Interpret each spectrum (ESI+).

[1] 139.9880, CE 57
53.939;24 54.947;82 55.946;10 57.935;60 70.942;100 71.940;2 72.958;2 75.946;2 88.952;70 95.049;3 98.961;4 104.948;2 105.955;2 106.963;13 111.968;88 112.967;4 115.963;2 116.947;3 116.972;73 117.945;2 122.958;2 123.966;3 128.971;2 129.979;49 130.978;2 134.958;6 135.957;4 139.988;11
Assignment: Reads as inorganic or metal-containing ion. The spectrum may be mixed. Retention 1.2 min.

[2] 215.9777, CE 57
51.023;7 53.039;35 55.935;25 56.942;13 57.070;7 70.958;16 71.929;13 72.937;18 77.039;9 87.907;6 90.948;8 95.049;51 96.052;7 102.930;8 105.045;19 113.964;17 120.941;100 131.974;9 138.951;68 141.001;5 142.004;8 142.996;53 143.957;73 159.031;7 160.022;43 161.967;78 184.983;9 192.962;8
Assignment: Probably not a sample metabolite as such: iron adduct ion, FeC6H10NO2S+. The spectrum may be mixed. Retention 1.3 min.

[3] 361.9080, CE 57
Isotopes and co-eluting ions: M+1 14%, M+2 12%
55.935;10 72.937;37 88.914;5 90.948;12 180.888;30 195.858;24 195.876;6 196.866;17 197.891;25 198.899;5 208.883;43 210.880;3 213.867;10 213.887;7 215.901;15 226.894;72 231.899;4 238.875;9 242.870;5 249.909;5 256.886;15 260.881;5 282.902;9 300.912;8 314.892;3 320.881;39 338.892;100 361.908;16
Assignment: Reads as inorganic or metal-containing ion. Retention 1.3 min.

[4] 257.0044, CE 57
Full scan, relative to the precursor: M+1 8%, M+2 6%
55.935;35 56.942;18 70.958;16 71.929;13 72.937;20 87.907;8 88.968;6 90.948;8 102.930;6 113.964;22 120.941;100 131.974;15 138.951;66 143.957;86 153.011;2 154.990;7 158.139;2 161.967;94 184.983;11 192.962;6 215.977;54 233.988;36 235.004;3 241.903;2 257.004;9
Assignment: Reads as inorganic or metal-containing ion. Retention 1.3 min.

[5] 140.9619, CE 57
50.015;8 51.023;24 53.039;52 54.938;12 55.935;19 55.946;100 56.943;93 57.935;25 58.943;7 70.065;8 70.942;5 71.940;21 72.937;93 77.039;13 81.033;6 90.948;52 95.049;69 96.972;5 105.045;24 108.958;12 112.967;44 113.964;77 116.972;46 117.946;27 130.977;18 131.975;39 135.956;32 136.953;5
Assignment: Reads as inorganic or metal-containing ion. The spectrum may be mixed. Retention 1.4 min.

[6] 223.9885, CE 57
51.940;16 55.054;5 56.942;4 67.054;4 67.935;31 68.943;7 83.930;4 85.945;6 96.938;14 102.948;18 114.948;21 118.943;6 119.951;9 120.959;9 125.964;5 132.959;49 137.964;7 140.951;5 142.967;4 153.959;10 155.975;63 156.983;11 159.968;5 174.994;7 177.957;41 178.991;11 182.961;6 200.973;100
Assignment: Reads as inorganic or metal-containing ion. Retention 1.4 min.

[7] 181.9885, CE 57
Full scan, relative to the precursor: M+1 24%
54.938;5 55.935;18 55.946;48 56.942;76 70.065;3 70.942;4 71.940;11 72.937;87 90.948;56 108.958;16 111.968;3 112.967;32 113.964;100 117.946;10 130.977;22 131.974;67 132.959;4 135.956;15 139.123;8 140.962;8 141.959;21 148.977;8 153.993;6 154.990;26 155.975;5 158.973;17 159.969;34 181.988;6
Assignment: Reads as inorganic or metal-containing ion. Retention 1.6 min.

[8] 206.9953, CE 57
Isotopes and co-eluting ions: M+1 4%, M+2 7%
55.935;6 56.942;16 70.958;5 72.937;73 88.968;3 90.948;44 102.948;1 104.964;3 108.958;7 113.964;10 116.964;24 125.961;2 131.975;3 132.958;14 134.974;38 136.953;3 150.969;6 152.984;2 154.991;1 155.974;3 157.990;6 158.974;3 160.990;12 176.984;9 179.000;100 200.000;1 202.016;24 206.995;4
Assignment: Reads as inorganic or metal-containing ion. Retention 1.7 min.

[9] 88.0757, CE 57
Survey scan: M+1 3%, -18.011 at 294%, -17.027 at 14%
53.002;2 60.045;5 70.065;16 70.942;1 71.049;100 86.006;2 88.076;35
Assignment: [M+H]+ of C4H9NO, probably 4-Aminobutanal, NCCCC=O. Retention 1.9 min.
Fragment ions: m/z 88.076 precursor; m/z 71.049 C4H7O+ (loss of NH3); m/z 70.065 C4H8N+ (loss of H2O); m/z 60.045 C2H6NO+ (loss of C2H4)
Candidates for C4H9NO [M+H]+, with the chance of each: 4-Aminobutanal, NCCCC=O: 0.73; Butyramide, CCCC(N)=O: 0.04; none of these: 0.23

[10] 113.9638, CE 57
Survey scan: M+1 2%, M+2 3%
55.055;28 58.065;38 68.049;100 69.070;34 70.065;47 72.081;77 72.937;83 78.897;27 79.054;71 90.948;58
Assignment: Probably not a sample metabolite as such: iron adduct ion, FeC2H4NO+. This scan alone may not settle the call. Retention 1.9 min.

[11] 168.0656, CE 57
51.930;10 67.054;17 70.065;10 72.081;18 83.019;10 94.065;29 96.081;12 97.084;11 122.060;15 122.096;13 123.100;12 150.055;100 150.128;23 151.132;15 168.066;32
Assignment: Likely formula C8H9NO3 ([M+H]+, ion C8H10NO3+). The spectrum may be mixed. Retention 2.1 min.
Fragment ions: m/z 168.066 precursor; m/z 150.055 C8H8NO2+ (loss of H2O); m/z 122.060 C7H8NO+ (loss of CH2O2); m/z 96.081 C6H10N+ (loss of C2O3); m/z 94.065 C6H8N+ (loss of C2H2O3); m/z 70.065 C4H8N+ (loss of C4H2O3); m/z 67.054 C5H7+
Candidates for C8H9NO3 [M+H]+, with the chance of each: Pyridoxal, Cc1ncc(CO)c(C=O)c1O: 0.26; none of these: 0.74

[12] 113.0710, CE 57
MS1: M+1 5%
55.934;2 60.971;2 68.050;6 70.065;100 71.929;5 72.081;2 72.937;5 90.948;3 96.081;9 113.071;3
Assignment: Best ion formula, uncertain: C5H9N2O+. Retention 2.2 min.
Fragment ions: m/z 113.071 precursor; m/z 70.065 C4H8N+ (loss of HNCO); m/z 68.050 C4H6N+ (loss of CH3NO)
Candidates for C5H8N2O [M+H]+, with the chance of each: 4,5-dimethyl-1,5-dihydroimidazol-2-one, CC1=NC(=O)NC1C: 0.32; 4-methyl-3,4-dihydro-1H-pyrimidin-2-one, CC1C=CNC(=O)N1: 0.03; none of these: 0.65

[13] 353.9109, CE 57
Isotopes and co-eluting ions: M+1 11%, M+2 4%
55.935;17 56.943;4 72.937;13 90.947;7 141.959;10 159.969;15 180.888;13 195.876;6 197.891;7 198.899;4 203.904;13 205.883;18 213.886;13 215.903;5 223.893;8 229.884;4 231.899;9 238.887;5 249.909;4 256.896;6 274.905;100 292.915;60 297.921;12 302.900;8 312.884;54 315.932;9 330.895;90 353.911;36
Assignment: Reads as inorganic or metal-containing ion. Retention 2.4 min.

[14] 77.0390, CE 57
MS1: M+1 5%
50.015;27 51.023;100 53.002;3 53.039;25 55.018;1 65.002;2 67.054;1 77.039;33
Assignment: Tentatively Phenol, Oc1ccccc1 (C6H6O, [M+H-H2O]+). Retention 2.4 min.
Fragment ions: m/z 77.039 precursor; m/z 51.023 C4H3+ (loss of C2H2); m/z 50.015 C4H2+•
Candidates for C6H6O [M+H-H2O]+, with the chance of each: Phenol, Oc1ccccc1: 0.61; none of these: 0.39

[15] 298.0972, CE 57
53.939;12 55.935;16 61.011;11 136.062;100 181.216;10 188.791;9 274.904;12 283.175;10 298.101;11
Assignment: [M+H]+ of C11H15N5O3S; a weak lead is 5'-methylthioadenosine, CSCC1OC(n2cnc3c(N)ncnc32)C(O)C1O or something close to it. Retention 2.6 min.
Fragment ions: m/z 136.062 C5H6N5+; m/z 61.011 C2H5S+
Candidates for C11H15N5O3S [M+H]+, with the chance of each: 5'-methylthioadenosine, CSCC1OC(n2cnc3c(N)ncnc32)C(O)C1O: 0.33; none of these: 0.67

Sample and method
Organism listed for the study: Eggerthella lenta
MS platform: Thermo Q Exactive HF hybrid Orbitrap
Sample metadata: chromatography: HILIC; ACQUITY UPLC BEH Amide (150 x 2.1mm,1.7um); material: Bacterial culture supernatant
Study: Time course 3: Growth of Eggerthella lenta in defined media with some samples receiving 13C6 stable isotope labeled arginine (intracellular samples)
